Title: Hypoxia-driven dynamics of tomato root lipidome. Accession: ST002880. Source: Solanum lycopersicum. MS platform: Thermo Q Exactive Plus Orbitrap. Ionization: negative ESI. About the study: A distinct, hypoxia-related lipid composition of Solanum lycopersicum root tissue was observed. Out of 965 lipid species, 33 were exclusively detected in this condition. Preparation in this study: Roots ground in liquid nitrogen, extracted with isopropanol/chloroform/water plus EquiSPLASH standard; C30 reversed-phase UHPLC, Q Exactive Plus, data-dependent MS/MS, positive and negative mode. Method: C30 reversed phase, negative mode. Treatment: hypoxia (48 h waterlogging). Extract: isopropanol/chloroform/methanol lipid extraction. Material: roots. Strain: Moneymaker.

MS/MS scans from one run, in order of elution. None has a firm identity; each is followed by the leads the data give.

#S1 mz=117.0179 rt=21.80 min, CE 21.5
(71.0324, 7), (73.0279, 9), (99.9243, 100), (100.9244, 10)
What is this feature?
Reads as inorganic or metal-containing ion. Confidence 0.80. The spectrum may be mixed.

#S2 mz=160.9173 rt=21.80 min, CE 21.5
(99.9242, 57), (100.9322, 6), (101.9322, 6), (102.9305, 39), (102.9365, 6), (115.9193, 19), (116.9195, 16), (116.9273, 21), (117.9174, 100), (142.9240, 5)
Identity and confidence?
Reads as inorganic or metal-containing ion. Confidence 0.80. The spectrum may be mixed.

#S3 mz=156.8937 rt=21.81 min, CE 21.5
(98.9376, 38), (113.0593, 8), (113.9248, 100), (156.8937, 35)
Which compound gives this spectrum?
Reads as inorganic or metal-containing ion. Confidence 0.80. The spectrum may be mixed.

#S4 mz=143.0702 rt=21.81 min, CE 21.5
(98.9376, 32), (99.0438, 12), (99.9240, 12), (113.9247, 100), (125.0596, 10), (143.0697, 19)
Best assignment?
Reads as inorganic or metal-containing ion. A better scan would help confirm this. Confidence 0.78. The spectrum may be mixed.

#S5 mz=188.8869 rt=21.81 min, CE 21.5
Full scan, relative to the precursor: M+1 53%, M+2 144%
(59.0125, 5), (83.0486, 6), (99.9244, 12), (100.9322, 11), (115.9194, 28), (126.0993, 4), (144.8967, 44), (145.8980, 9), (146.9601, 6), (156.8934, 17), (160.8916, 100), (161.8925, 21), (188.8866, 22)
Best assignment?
Reads as inorganic or metal-containing ion. Confidence 0.80.

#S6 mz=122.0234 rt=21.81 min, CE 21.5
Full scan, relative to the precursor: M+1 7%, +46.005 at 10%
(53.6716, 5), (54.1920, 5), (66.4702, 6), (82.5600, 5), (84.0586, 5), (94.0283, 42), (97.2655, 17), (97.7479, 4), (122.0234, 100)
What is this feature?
Reads as inorganic or metal-containing ion. A better scan would help confirm this. Confidence 0.78.

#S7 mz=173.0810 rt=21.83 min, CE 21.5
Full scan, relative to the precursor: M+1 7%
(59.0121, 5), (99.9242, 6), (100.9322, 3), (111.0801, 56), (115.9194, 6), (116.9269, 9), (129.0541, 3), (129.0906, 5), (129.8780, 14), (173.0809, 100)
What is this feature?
Reads as inorganic or metal-containing ion. A better scan would help confirm this. Confidence 0.78.

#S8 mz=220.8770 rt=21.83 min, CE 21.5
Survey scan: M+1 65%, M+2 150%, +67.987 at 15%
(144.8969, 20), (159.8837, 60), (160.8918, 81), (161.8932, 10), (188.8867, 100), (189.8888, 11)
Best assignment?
Reads as inorganic or metal-containing ion. Confidence 0.80.

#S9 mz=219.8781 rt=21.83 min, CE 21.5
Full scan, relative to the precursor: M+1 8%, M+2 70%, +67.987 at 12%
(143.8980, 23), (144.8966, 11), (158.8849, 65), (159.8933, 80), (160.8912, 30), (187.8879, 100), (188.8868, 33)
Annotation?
Reads as inorganic or metal-containing ion. Confidence 0.80.

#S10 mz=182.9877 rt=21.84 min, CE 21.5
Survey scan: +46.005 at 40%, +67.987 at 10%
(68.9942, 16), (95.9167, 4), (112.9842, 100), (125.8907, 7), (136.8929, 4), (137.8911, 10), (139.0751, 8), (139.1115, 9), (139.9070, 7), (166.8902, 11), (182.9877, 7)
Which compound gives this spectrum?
Reads as inorganic or metal-containing ion. Confidence 0.80.

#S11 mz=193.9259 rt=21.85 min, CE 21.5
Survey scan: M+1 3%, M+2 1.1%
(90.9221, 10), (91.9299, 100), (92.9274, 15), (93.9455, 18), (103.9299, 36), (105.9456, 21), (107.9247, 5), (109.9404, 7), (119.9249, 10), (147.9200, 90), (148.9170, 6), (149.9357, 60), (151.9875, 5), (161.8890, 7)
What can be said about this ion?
Reads as inorganic or metal-containing ion. Confidence 0.80.

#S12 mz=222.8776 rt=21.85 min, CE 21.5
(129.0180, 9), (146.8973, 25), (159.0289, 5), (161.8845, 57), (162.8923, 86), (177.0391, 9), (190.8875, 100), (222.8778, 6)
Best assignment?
Reads as inorganic or metal-containing ion. Confidence 0.80.

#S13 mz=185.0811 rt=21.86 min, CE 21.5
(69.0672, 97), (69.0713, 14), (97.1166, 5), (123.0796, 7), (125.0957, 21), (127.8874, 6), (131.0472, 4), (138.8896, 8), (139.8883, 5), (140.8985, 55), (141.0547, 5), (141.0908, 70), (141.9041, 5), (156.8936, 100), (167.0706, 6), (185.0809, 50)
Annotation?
Neutral losses: CO2 to 141.0908. The spectrum may be mixed.

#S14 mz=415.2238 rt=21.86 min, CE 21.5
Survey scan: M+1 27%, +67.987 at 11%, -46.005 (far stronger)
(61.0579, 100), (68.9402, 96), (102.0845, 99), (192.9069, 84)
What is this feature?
Ion formula probably C23H31N2O5-. This ion alone may not settle the call. Much of the strong signal is not assigned to this ion.

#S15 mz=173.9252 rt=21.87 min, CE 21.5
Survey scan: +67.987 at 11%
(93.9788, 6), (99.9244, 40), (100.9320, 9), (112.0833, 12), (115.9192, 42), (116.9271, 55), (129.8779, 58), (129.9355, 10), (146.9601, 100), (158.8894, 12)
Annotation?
Reads as inorganic or metal-containing ion. Confidence 0.80.

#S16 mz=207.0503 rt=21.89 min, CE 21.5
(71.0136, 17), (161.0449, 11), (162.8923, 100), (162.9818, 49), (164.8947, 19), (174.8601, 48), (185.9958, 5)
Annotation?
Reads as inorganic or metal-containing ion. Confidence 0.80. The spectrum may be mixed.

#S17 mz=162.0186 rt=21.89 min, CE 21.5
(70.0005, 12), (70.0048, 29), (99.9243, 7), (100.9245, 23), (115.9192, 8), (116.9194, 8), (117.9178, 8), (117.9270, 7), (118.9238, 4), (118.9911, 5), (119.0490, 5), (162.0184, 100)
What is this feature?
Reads as inorganic or metal-containing ion. Confidence 0.65. The spectrum may be mixed.

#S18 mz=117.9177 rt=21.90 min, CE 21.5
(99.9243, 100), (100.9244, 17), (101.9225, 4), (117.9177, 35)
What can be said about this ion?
Reads as inorganic or metal-containing ion. A better scan would help confirm this. Confidence 0.78. The spectrum may be mixed.

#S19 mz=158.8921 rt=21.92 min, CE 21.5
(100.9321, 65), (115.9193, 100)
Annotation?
Reads as inorganic or metal-containing ion. Confidence 0.80. The spectrum may be mixed.

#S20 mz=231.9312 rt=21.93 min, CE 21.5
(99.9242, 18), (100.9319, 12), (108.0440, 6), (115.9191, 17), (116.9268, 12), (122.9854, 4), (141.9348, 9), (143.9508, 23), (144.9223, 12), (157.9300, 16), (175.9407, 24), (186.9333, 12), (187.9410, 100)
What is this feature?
Reads as inorganic or metal-containing ion. Confidence 0.80.

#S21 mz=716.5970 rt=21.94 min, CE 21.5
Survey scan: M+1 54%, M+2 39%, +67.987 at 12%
(70.9052, 22), (109.0573, 4), (680.6194, 100) "C42H82NO5-", (716.5923, 17) "C42H83ClNO5- (precursor)"
What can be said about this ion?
Probably Cer 42:1;O4, C42H83NO5, as [M+Cl]-. This ion alone may not settle the call. Confidence 0.86.

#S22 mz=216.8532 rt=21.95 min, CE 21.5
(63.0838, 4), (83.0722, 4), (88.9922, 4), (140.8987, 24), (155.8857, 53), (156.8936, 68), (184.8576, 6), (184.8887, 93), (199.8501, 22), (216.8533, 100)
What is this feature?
Reads as inorganic or metal-containing ion. Confidence 0.80. The spectrum may be mixed.

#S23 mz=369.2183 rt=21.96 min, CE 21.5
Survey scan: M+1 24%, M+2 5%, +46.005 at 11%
(59.0124, 7), (59.0872, 7) "C4H11-", (101.8671, 6), (233.1648, 44), (267.7006, 7), (295.1813, 100) "C19H23N2O-"
What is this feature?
Ion formula probably C22H29N2O3-. A better scan would help confirm this. Confidence 0.82.

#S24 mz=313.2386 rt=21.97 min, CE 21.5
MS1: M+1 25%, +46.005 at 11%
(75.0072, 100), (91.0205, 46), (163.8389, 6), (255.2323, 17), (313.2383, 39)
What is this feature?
Likely formula C18H34O4 ([M-H]-, ion C18H33O4-). Much of the strong signal is not assigned to this ion.

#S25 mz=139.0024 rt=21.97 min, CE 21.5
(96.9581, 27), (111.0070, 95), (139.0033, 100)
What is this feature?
Reads as inorganic or metal-containing ion. A better scan would help confirm this. Confidence 0.78.
